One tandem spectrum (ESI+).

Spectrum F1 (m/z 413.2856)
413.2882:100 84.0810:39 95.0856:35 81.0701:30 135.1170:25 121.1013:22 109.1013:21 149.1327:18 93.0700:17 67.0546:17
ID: Ranked ion formulas (unconfirmed): C18H41N2O8+ 0.08. By mass alone: 149.1327 C11H17+, 135.1170 C10H15+, 109.1013 C8H13+, 95.0856 C7H11+, 93.0700 C7H9+, 84.0810 C5H10N+, 81.0701 C6H9+, 67.0546 C5H7+. Possible markers: 84.0810 (lysine or pipecolate immonium). RT = 438 s

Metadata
Species: Homo sapiens
MS platform: Q Exactive
Study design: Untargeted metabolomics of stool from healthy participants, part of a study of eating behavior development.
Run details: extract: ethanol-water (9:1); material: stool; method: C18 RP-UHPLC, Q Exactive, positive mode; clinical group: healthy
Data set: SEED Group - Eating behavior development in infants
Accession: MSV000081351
